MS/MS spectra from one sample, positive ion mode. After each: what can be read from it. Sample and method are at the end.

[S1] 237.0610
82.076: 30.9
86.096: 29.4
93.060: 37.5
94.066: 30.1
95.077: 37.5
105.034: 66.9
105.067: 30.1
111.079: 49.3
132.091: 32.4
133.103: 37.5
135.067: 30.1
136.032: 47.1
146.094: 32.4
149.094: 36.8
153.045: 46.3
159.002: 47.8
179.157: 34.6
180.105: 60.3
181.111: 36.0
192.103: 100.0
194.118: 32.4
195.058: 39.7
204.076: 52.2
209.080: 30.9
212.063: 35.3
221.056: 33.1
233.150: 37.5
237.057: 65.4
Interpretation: Unknown. Observed at 3.0 min.

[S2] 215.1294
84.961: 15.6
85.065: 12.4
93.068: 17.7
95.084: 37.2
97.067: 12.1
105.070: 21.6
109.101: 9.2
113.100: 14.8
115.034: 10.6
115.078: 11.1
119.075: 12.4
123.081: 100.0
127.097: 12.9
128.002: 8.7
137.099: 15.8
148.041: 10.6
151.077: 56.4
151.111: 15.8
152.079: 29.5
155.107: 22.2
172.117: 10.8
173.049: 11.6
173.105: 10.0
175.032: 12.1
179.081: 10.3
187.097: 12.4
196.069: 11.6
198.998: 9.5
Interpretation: The ion is C11H19O4+. This scan alone may not settle the call. Observed at 3.3 min.

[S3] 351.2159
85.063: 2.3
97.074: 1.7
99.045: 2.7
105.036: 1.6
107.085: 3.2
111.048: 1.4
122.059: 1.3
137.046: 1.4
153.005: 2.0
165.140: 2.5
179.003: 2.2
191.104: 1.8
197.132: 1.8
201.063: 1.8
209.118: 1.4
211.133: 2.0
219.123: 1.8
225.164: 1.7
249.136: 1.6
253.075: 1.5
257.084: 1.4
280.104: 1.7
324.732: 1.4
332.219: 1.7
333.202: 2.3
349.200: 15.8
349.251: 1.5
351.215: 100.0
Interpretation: Ion formula probably C18H32NaO5+. This scan alone may not settle the call. Observed at 3.3 min.

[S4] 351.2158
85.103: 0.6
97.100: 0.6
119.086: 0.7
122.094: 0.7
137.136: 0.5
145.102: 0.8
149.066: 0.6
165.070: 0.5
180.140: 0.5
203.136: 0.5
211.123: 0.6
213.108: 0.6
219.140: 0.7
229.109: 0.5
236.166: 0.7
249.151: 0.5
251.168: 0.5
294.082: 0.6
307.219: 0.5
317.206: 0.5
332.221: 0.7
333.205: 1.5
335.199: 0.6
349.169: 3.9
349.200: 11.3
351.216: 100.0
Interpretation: Ion formula probably C18H32NaO5+. This scan alone may not settle the call. Observed at 3.3 min.

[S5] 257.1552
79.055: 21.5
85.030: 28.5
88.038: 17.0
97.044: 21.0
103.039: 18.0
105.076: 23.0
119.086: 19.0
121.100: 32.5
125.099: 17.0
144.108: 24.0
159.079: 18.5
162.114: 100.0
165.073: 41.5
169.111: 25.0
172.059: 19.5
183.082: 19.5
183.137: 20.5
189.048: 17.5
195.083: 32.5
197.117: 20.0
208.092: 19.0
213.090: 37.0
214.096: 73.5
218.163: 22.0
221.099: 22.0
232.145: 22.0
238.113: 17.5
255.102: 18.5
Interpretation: Ion formula probably C17H21O2+. This scan alone may not settle the call. Some main peaks are unassigned, so the spectrum may be mixed. Observed at 3.4 min.

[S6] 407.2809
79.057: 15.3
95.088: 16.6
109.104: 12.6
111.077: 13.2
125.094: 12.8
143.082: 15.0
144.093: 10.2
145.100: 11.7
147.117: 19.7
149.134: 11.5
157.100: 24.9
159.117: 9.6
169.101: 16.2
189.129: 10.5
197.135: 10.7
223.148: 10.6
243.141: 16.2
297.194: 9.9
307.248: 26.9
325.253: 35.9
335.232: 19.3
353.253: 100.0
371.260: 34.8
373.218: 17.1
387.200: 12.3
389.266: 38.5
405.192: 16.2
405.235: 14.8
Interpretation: Assigned ions: 371.260 C24H35O3+, 325.253 C23H33O+, 149.134 C11H17+, 147.117 C11H15+. The ion is C24H39O5+. Observed at 3.3 min.

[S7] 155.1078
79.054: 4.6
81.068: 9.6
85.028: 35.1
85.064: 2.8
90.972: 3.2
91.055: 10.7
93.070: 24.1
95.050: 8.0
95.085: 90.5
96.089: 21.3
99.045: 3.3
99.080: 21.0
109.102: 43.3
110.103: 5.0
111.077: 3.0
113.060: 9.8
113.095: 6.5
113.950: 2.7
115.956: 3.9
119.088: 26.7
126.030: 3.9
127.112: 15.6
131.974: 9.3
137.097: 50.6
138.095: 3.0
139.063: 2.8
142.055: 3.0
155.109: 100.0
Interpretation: Likely formula C9H14O2 ([M+H]+, ion C9H15O2+). Likely class: Lactones. This scan alone may not settle the call. Confidence 0.92. Observed at 3.2 min.
Candidates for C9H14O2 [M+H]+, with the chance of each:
  Octahydrocoumarin, trans-(-)-, O=C1CCC2CCCCC2O1 (0.30)
  5-pent-1-enyloxolan-2-one, CCCC=CC1CCC(=O)O1 (0.16)
  5-(3-methylbut-1-enyl)oxolan-2-one, CC(C)C=CC1CCC(=O)O1 (0.04)
  5-(2,2-dimethylcyclopropyl)oxolan-2-one, CC1(C)CC1C1CCC(=O)O1 (0.03)
  other (0.47)

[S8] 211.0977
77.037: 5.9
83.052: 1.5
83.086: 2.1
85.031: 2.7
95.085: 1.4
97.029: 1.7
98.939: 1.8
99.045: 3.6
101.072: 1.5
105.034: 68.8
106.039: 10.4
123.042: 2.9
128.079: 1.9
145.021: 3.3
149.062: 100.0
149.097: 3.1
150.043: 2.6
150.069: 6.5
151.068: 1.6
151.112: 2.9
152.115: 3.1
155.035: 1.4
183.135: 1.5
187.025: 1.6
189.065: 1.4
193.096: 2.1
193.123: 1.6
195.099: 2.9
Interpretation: The ion is C11H15O4+. This scan alone may not settle the call. Some main peaks are unassigned, so the spectrum may be mixed. Observed at 3.2 min.

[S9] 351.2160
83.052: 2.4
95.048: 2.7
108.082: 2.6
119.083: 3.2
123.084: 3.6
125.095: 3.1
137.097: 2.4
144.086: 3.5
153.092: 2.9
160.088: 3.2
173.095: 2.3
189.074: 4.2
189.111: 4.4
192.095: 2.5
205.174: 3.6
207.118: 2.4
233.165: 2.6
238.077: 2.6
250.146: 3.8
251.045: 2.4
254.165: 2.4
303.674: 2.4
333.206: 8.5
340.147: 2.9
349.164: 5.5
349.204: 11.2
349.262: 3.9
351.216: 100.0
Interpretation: Ion formula probably C18H32NaO5+. Another ion of the same compound would help confirm this. Observed at 3.1 min.

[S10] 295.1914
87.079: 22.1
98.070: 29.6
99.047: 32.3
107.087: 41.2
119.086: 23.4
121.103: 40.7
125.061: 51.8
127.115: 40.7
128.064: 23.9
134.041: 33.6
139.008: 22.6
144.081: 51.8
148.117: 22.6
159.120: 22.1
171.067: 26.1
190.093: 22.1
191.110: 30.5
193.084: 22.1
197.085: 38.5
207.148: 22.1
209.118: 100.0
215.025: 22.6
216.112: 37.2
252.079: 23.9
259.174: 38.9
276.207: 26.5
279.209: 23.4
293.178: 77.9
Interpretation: By mass alone: 144.081 C10H10N+, 125.061 C7H9O2+, 119.086 C9H11+. Observed at 3.4 min.

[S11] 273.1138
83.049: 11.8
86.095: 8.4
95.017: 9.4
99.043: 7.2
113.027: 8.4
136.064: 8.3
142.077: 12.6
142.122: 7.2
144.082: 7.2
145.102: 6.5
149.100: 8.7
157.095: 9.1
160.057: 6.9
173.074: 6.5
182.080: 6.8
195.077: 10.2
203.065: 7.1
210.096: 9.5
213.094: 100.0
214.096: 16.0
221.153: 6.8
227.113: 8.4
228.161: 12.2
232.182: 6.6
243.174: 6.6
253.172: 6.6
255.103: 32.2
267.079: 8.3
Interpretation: The ion is C16H17O4+. This scan alone may not settle the call. Some main peaks are unassigned, so the spectrum may be mixed. Observed at 3.0 min.

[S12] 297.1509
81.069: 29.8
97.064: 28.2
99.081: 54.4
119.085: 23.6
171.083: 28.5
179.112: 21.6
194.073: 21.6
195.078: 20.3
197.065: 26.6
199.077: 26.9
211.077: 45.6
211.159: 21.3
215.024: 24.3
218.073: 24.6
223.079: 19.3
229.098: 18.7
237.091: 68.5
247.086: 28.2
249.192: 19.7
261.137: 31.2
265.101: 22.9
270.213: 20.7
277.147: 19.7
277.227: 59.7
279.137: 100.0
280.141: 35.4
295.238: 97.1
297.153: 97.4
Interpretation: By mass alone: 99.081 C6H11O+. Observed at 3.3 min.

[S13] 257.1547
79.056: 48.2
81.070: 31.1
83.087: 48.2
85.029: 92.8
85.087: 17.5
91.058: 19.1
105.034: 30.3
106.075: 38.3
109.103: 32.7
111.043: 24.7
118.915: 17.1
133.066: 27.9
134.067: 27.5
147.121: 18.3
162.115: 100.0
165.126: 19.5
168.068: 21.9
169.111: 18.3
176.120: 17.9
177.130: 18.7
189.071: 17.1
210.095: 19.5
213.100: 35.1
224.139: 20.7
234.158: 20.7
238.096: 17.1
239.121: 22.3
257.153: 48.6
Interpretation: Fragment formulas: 85.029 C4H5O2+, 79.056 C6H7+. Ion formula probably C17H21O2+. Some main peaks are unassigned, so the spectrum may be mixed. Observed at 3.4 min.

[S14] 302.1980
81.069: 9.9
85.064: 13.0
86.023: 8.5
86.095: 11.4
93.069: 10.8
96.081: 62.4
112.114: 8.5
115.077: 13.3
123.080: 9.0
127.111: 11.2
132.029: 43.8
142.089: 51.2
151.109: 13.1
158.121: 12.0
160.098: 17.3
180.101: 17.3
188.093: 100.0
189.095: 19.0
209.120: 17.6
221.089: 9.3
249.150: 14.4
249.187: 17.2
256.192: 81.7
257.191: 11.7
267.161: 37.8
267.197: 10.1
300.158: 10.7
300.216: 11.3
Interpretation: Peaks explained: 267.161 C15H23O4+, 256.192 C14H26NO3+, 209.120 C12H17O3+, 188.093 C8H14NO4+, 160.098 C7H14NO3+, 96.081 C6H10N+. Ion formula probably C15H28NO5+. Confidence 0.86. Observed at 3.1 min.

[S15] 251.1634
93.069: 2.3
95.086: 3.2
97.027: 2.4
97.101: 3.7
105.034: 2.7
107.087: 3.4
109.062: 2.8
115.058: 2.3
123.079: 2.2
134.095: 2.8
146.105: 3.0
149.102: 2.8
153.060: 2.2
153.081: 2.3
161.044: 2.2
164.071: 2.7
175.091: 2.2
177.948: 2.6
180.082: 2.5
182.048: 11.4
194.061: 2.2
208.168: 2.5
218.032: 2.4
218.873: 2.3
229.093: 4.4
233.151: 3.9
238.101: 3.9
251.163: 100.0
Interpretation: By mass alone: 97.101 C7H13+, 95.086 C7H11+. Observed at 3.4 min.

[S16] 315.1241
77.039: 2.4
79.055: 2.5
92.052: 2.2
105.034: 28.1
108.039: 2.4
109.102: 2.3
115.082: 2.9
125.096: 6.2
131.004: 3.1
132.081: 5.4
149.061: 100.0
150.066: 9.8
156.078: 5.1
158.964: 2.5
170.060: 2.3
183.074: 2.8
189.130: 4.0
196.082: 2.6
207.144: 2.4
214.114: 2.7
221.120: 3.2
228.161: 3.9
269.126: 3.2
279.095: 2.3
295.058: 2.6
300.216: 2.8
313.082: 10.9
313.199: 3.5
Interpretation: Tentatively Diethylene glycol dibenzoate, O=C(OCCOCCOC(=O)c1ccccc1)c1ccccc1 (C18H18O5, [M+H]+). Confidence 0.52. Observed at 3.1 min.
Candidates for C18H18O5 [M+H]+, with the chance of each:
  Diethylene glycol dibenzoate, O=C(OCCOCCOC(=O)c1ccccc1)c1ccccc1 (0.52)
  other (0.48)

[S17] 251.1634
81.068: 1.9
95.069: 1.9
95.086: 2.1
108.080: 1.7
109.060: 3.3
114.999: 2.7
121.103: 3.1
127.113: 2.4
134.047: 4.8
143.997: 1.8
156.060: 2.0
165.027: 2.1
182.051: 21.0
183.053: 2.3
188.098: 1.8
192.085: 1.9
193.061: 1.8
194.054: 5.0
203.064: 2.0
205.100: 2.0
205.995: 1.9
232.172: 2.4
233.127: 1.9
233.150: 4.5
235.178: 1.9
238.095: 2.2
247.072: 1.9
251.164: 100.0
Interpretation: By mass alone: 127.113 C8H15O+, 95.086 C7H11+. Observed at 3.4 min.

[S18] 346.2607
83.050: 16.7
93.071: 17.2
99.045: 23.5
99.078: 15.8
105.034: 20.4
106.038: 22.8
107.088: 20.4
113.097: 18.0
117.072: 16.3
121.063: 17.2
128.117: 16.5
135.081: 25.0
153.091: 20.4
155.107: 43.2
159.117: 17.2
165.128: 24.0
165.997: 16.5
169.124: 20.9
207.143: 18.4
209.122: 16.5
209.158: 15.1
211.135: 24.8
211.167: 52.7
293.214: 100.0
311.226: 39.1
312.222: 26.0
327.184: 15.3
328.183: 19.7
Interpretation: Ion formula probably C18H36NO5+. This scan alone may not settle the call. Observed at 3.3 min.

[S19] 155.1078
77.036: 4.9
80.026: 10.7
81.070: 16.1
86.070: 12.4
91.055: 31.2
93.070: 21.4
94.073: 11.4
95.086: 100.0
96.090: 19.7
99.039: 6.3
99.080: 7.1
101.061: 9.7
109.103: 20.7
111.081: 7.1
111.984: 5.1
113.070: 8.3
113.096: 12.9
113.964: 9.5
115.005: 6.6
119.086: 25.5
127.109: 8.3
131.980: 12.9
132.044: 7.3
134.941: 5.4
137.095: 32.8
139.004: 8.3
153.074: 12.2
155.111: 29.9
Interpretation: Likely formula C9H14O2 ([M+H]+, ion C9H15O2+). Confidence 0.74. Observed at 3.3 min.
Candidates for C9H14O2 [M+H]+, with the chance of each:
  Godecke, O=C1CC2(CCCCC2)CO1 (0.14)
  Octahydrocoumarin, trans-(-)-, O=C1CCC2CCCCC2O1 (0.13)
  5-(1-methylcyclobutyl)oxolan-2-one, CC1(C2CCC(=O)O2)CCC1 (0.05)
  other (0.68)

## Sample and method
Organism: Homo sapiens
Mass spectrometer: maXis
Study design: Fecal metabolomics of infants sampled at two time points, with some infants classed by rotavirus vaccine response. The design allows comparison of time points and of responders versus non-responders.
This injection: recent antibiotic use: <1 month; material: stool; extract: ethanol extraction
Study: CMI - UVA Fecal Metabolomics 10.11.2018
